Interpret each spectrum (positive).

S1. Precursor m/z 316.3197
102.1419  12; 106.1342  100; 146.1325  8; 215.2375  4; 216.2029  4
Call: Tentative composition C19H42NO2+. This scan alone may not settle the call. Much of the strong signal is not assigned to this ion. RT 683 s.

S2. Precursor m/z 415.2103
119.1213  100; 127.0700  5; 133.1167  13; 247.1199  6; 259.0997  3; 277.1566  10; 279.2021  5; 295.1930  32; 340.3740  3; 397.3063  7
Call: Tentative composition C22H32NaO6+. This scan alone may not settle the call. Much of the strong signal is not assigned to this ion. RT 683 s.

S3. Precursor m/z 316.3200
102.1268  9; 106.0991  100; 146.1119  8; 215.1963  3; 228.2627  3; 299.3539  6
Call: Tentative composition C19H42NO2+. This scan alone may not settle the call. Much of the strong signal is not assigned to this ion. RT 684 s.

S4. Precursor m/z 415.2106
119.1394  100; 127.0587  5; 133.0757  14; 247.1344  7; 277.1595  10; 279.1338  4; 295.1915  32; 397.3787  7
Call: Tentative composition C22H32NaO6+. This scan alone may not settle the call. Much of the strong signal is not assigned to this ion. RT 684 s.

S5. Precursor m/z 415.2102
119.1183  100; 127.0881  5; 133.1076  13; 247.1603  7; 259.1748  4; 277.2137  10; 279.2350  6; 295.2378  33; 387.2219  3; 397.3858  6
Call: Tentative composition C22H32NaO6+. This scan alone may not settle the call. Much of the strong signal is not assigned to this ion. RT 685 s.

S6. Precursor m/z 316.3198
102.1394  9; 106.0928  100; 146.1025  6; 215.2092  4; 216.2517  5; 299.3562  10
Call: Tentative composition C19H42NO2+. This scan alone may not settle the call. Much of the strong signal is not assigned to this ion. RT 685 s.

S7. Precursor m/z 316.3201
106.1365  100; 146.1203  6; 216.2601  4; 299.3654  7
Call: Tentative composition C19H42NO2+. This scan alone may not settle the call. Much of the strong signal is not assigned to this ion. RT 686 s.

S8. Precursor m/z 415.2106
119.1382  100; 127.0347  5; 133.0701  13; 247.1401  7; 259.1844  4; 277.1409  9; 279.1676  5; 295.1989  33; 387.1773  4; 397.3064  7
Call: Tentative composition C24H31O6+. This scan alone may not settle the call. Much of the strong signal is not assigned to this ion. RT 686 s.

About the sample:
Sample origin: Homo sapiens
MS platform: LTQ Orbitrap Velos (Thermo Scientific)
Sample metadata: material: maternal plasma
Project: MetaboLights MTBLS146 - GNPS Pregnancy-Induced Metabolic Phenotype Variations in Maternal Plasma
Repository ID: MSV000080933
